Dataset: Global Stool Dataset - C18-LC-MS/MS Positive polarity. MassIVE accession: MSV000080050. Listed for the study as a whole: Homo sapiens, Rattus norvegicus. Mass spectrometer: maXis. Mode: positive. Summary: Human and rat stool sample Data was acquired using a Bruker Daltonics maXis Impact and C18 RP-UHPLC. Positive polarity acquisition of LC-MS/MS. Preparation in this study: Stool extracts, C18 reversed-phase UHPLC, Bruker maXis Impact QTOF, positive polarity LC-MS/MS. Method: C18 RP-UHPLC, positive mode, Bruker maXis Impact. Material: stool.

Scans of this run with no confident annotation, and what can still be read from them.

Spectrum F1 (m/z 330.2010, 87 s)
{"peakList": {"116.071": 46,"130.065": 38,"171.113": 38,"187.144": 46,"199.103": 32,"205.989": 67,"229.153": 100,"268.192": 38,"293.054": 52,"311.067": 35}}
Low-mass fragments fit 130.065 C9H8N+, 116.071 C5H10NO2+. Commonly read as 130.065 (indole methylene), though other structures fit.

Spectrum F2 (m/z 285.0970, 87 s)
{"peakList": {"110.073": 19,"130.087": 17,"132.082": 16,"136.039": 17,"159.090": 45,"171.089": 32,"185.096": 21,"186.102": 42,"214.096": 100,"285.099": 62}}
Formula candidates: C14H13N4O3+ (75% of fragment height).

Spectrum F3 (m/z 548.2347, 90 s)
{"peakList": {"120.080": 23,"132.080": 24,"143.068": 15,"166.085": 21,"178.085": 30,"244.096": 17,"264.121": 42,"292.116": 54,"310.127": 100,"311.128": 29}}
Best ion formula, uncertain: C24H38NO13+.
Fragment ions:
- 310.127 C15H20NO6+
- 292.116 C15H18NO5+
- 264.121 C14H18NO4+
- 244.096 C14H14NO3+
- 178.085 C10H12NO2+
- 166.085 C9H12NO2+
- 132.080 C9H10N+
- 120.080 C8H10N+

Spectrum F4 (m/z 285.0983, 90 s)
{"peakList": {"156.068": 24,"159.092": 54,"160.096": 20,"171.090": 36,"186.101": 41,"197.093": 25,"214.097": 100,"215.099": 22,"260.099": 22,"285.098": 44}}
Best ion formula, uncertain: C14H13N4O3+.
Fragment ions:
- 285.098 precursor
- 214.097 C12H12N3O+ (C2HNO2 lost)
- 186.101 C11H12N3+ (C3HNO3 lost)
- 171.090 C11H11N2+ (C3H2N2O3 lost)
- 159.092 C10H11N2+ (C4H2N2O3 lost)

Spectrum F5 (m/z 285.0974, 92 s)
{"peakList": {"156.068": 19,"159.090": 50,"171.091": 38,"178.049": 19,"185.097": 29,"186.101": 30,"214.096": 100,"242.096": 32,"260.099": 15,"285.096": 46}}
Best ion formula, uncertain: C14H13N4O3+.
Fragment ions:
- 285.096 precursor
- 214.096 C12H12N3O+ (C2HNO2 lost)
- 186.101 C11H12N3+ (C3HNO3 lost)
- 178.049 C9H8NO3+ (C5H5N3 lost)
- 171.091 C11H11N2+ (C3H2N2O3 lost)
- 159.090 C10H11N2+ (C4H2N2O3 lost)

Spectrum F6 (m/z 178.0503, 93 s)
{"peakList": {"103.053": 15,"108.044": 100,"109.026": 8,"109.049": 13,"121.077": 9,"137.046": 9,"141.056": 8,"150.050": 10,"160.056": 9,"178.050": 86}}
Best ion formula, uncertain: C9H8NO3+.
Fragment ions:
- 178.050 precursor
- 108.044 C6H6NO+ (C3H2O2 lost)
- 103.053 C8H7+ (CHNO3 lost)

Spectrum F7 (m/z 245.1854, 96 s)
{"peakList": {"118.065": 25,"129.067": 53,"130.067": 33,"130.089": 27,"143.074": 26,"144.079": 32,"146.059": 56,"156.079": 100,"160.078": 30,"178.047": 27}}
Unassigned.

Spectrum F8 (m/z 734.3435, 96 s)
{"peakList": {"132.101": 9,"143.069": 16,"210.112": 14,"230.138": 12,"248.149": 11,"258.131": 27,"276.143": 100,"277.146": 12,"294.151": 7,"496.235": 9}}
Best ion formula, uncertain: C30H56NO19+.
Fragment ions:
- 496.235 C21H38NO12+
- 294.151 C12H24NO7+
- 276.143 C12H22NO6+
- 258.131 C12H20NO5+
- 248.149 C11H22NO5+
- 230.138 C11H20NO4+
- 210.112 C11H16NO3+
- 143.069 C7H11O3+
- 132.101 C6H14NO2+

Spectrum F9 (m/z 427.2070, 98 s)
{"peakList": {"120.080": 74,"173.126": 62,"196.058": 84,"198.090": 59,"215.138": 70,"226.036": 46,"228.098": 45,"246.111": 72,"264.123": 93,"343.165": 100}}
Ion C20H31N2O8+, likely [M+H]+ of C20H30N2O8; structure open. Class: Carboxylic acids and derivatives. A better scan would help confirm this.
Candidates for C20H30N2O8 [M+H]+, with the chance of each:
- CC(C)C(NC(=O)C(Cc1ccccc1)NCC(=O)C(O)C(O)C(O)CO)C(=O)O (in silico): 0.11
- not listed: 0.89
Fragment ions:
- 343.165 C19H23N2O4+ (CH8O4 lost)
- 264.123 C14H18NO4+ (C6H13NO4 lost)
- 246.111 C14H16NO3+ (C6H15NO5 lost)
- 215.138 C10H19N2O3+
- 198.090 C13H12NO+
- 196.058 C9H10NO4+
- 120.080 C8H10N+

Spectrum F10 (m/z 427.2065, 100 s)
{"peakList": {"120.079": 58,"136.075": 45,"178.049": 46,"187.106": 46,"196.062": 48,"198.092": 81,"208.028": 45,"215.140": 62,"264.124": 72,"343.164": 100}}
Composition C20H31N2O8+; not identified further. A better scan would help confirm this.
Fragment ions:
- 343.164 C19H23N2O4+ (CH8O4 lost)
- 264.124 C14H18NO4+ (C6H13NO4 lost)
- 215.140 C10H19N2O3+
- 198.092 C13H12NO+
- 187.106 C8H15N2O3+
- 178.049 C9H8NO3+
- 136.075 C8H10NO+
- 120.079 C8H10N+

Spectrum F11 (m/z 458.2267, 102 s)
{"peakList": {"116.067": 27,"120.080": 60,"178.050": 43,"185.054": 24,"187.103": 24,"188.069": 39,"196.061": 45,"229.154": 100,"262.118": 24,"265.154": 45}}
Formula candidates: C24H32N3O6+ (87% of fragment height).

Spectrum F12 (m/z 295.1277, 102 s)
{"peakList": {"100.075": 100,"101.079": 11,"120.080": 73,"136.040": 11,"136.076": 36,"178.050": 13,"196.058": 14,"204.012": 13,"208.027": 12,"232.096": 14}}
Best ion formula, uncertain: C14H19N2O5+.
Fragment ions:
- 232.096 C13H14NO3+ (CH5NO2 lost)
- 196.058 C9H10NO4+ (C5H9NO lost)
- 178.050 C9H8NO3+ (C5H11NO2 lost)
- 136.076 C8H10NO+ (C6H9NO4 lost)
- 136.040 C7H6NO2+ (C7H13NO3 lost)
- 120.080 C8H10N+ (C6H9NO5 lost)
- 100.075 C5H10NO+ (C9H9NO4 lost)

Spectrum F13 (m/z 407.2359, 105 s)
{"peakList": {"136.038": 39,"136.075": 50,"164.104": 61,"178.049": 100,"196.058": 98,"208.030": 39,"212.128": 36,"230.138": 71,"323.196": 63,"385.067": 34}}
Best ion formula, uncertain: C18H35N2O8+. A better scan would help confirm this.
Fragment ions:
- 323.196 C17H27N2O4+ (CH8O4 lost)
- 230.138 C11H20NO4+ (C7H15NO4 lost)
- 212.128 C11H18NO3+ (C7H17NO5 lost)
- 196.058 C9H10NO4+
- 178.049 C9H8NO3+
- 136.075 C8H10NO+
- 136.038 C7H6NO2+

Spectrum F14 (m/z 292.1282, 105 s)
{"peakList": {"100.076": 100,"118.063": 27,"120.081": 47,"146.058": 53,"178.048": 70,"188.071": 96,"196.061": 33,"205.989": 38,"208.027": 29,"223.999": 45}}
Ion C14H18N3O4+, likely [M+H]+ of C14H17N3O4; structure open. A better scan would help confirm this.
Candidates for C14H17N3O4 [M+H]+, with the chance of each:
- NC(CO)C(=O)NC(Cc1c[nH]c2ccccc12)C(=O)O: 0.18
- not listed: 0.82
Fragment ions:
- 196.061 C9H10NO4+ (C5H8N2 lost)
- 188.071 C11H10NO2+ (C3H8N2O2 lost)
- 178.048 C9H8NO3+ (C5H10N2O lost)
- 146.058 C9H8NO+ (C5H10N2O3 lost)
- 120.081 C8H10N+ (C6H8N2O4 lost)
- 118.063 C8H8N+ (C6H10N2O4 lost)
- 100.076 C5H10NO+ (C9H8N2O3 lost)

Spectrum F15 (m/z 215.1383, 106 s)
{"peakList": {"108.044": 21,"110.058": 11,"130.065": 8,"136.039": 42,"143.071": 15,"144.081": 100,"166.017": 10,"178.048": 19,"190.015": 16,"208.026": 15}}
Best ion formula, uncertain: C10H19N2O3+. A better scan would help confirm this.
Fragment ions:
- 144.081 C10H10N+ (H9NO3 lost)
- 130.065 C9H8N+ (CH11NO3 lost)
- 108.044 C6H6NO+ (C4H13NO2 lost)

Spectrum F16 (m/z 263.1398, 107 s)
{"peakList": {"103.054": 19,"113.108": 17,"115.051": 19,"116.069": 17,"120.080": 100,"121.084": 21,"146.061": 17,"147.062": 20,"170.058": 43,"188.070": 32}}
Ion C14H19N2O3+, likely [M+H]+ of C14H18N2O3; structure open. A better scan would help confirm this.
Fragment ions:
- 188.070 C11H10NO2+ (C3H9NO lost)
- 170.058 C11H8NO+ (C3H11NO2 lost)
- 120.080 C8H10N+ (C6H9NO3 lost)
- 116.069 C5H10NO2+ (C9H9NO lost)
- 115.051 C4H7N2O2+ (C10H12O lost)
- 113.108 C6H13N2+ (C8H6O3 lost)
- 103.054 C8H7+ (C6H12N2O3 lost)

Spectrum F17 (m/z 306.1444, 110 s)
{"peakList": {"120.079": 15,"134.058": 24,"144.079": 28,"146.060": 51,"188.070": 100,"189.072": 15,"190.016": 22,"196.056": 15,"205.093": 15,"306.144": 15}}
Best ion formula, uncertain: C15H20N3O4+.
Candidates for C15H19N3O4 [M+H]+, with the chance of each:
- Thr-Trp, CC(O)C(N)C(=O)NC(Cc1c[nH]c2ccccc12)C(=O)O: 0.15
- not listed: 0.85
Fragment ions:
- 306.144 precursor
- 188.070 C11H10NO2+ (C4H10N2O2 lost)
- 146.060 C9H8NO+ (C6H12N2O3 lost)
- 134.058 C8H8NO+ (C7H12N2O3 lost)
- 120.079 C8H10N+ (C7H10N2O4 lost)

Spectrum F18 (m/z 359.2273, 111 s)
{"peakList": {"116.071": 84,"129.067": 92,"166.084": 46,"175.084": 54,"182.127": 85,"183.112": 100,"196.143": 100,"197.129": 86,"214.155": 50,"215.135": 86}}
Formula candidates: C16H31N4O5+ (86% of fragment height). Low-mass fragments fit 116.071 C5H10NO2+.

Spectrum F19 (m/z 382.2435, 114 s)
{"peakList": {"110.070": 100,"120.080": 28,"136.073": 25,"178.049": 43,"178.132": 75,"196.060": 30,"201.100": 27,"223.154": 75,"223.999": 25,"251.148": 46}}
Best ion formula, uncertain: C18H32N5O4+. A better scan would help confirm this.
Candidates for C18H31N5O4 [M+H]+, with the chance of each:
- CCC(C)C(NC(=O)C(NC(=O)C(N)Cc1cnc[nH]1)C(C)CC)C(=O)O: 0.10
- CC(C)CC(NC(=O)C(CC(C)C)NC(=O)C(N)Cc1cnc[nH]1)C(=O)O: 0.08
- CC(C)CC(N)C(=O)NC(Cc1cnc[nH]1)C(=O)NC(CC(C)C)C(=O)O: 0.07
- CCC(C)C(NC(=O)C(N)Cc1cnc[nH]1)C(=O)NC(CC(C)C)C(=O)O: 0.07
- CCC(C)C(NC(=O)C(Cc1cnc[nH]1)NC(=O)C(N)CC(C)C)C(=O)O: 0.06
- not listed: 0.62
Fragment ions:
- 251.148 C12H19N4O2+ (C6H13NO2 lost)
- 223.154 C11H19N4O+ (C7H13NO3 lost)
- 201.100 C12H13N2O+ (C6H19N3O3 lost)
- 178.132 C10H16N3+
- 178.049 C9H8NO3+
- 120.080 C8H10N+
- 110.070 C5H8N3+

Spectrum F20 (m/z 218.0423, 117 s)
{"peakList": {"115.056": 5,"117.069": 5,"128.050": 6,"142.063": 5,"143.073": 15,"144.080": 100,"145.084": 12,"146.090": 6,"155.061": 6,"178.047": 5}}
Composition C9H9NNaO4+; not identified further. Another ion of the same compound would help confirm this. Some main peaks are unassigned, so the spectrum may be mixed.

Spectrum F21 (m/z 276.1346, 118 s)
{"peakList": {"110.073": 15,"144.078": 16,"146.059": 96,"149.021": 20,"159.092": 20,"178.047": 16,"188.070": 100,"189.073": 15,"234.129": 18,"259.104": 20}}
Best ion formula, uncertain: C14H18N3O3+.
Candidates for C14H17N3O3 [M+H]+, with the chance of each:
- Alanyl-tryptophan, CC(N)C(=O)NC(Cc1c[nH]c2ccccc12)C(=O)O: 0.39
- not listed: 0.61
Fragment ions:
- 188.070 C11H10NO2+ (C3H8N2O lost)
- 159.092 C10H11N2+ (C4H7NO3 lost)
- 146.059 C9H8NO+ (C5H10N2O2 lost)

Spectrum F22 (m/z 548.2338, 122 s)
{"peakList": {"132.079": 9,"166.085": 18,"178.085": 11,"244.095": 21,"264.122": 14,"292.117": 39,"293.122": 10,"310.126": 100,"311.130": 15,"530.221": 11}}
Best ion formula, uncertain: C24H38NO13+.
Fragment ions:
- 530.221 C24H36NO12+ (H2O lost)
- 310.126 C15H20NO6+
- 292.117 C15H18NO5+
- 264.122 C14H18NO4+
- 244.095 C14H14NO3+
- 178.085 C10H12NO2+
- 166.085 C9H12NO2+
- 132.079 C9H10N+

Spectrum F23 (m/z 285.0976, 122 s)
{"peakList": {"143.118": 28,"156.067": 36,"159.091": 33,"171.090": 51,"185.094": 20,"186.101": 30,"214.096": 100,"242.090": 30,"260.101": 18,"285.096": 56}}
Best ion formula, uncertain: C14H13N4O3+.
Fragment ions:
- 285.096 precursor
- 242.090 C13H12N3O2+ (HNCO lost)
- 214.096 C12H12N3O+ (C2HNO2 lost)
- 186.101 C11H12N3+ (C3HNO3 lost)
- 171.090 C11H11N2+ (C3H2N2O3 lost)
- 159.091 C10H11N2+ (C4H2N2O3 lost)

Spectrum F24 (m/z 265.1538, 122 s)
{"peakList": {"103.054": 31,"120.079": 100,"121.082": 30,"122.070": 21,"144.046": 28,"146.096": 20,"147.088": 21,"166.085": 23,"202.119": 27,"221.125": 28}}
Best ion formula, uncertain: C14H21N2O3+. A better scan would help confirm this. Some main peaks are unassigned, so the spectrum may be mixed.

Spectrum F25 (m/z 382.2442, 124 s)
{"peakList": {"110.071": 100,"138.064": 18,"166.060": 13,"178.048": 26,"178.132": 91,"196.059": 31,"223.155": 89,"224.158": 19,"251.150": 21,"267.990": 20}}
Ion C18H32N5O4+, likely [M+H]+ of C18H31N5O4; structure open.
Candidates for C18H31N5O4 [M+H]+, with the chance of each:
- CCC(C)C(NC(=O)C(NC(=O)C(N)Cc1cnc[nH]1)C(C)CC)C(=O)O: 0.15
- CC(C)CC(NC(=O)C(CC(C)C)NC(=O)C(N)Cc1cnc[nH]1)C(=O)O: 0.13
- CC(C)CC(N)C(=O)NC(Cc1cnc[nH]1)C(=O)NC(CC(C)C)C(=O)O: 0.12
- CCC(C)C(NC(=O)C(N)Cc1cnc[nH]1)C(=O)NC(CC(C)C)C(=O)O: 0.11
- CCC(C)C(NC(=O)C(Cc1cnc[nH]1)NC(=O)C(N)CC(C)C)C(=O)O: 0.10
- not listed: 0.39
Fragment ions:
- 251.150 C12H19N4O2+ (C6H13NO2 lost)
- 223.155 C11H19N4O+ (C7H13NO3 lost)
- 178.132 C10H16N3+
- 166.060 C7H8N3O2+
- 138.064 C6H8N3O+
- 110.071 C5H8N3+

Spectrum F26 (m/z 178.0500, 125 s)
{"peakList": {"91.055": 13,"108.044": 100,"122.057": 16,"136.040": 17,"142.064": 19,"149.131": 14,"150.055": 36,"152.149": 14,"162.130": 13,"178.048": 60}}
Best ion formula, uncertain: C9H8NO3+.

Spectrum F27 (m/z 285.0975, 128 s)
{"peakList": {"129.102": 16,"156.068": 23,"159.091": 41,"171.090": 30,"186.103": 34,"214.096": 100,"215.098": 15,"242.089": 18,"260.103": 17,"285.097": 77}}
Best ion formula, uncertain: C14H13N4O3+.
Fragment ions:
- 285.097 precursor
- 242.089 C13H12N3O2+ (HNCO lost)
- 214.096 C12H12N3O+ (C2HNO2 lost)
- 186.103 C11H12N3+ (C3HNO3 lost)
- 171.090 C11H11N2+ (C3H2N2O3 lost)
- 159.091 C10H11N2+ (C4H2N2O3 lost)

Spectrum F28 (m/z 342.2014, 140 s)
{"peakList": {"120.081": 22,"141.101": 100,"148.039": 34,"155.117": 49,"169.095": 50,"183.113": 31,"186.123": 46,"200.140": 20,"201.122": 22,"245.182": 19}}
Best ion formula, uncertain: C16H28N3O5+. Another ion of the same compound would help confirm this.
Fragment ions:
- 201.122 C9H17N2O3+ (C7H11NO2 lost)
- 186.123 C8H16N3O2+ (C8H12O3 lost)
- 183.113 C9H15N2O2+ (C7H13NO3 lost)
- 169.095 C8H13N2O2+ (C8H15NO3 lost)
- 155.117 C8H15N2O+ (C8H13NO4 lost)
- 148.039 C8H6NO2+ (C8H22N2O3 lost)
- 141.101 C7H13N2O+
- 120.081 C8H10N+

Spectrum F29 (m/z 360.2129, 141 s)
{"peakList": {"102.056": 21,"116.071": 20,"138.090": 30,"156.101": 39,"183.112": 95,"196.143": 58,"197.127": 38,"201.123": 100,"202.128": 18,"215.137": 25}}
Ion C16H30N3O6+, likely [M+H]+ of C16H29N3O6; structure open.
Fragment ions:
- 215.137 C10H19N2O3+ (C6H11NO3 lost)
- 201.123 C9H17N2O3+ (C7H13NO3 lost)
- 197.127 C10H17N2O2+ (C6H13NO4 lost)
- 196.143 C10H18N3O+ (C6H12O5 lost)
- 183.112 C9H15N2O2+ (C7H15NO4 lost)
- 156.101 C8H14NO2+
- 138.090 C8H12NO+
- 116.071 C5H10NO2+
- 102.056 C4H8NO2+

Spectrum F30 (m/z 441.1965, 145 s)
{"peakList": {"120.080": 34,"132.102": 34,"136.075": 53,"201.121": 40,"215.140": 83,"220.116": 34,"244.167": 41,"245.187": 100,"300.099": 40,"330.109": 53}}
Not annotated.
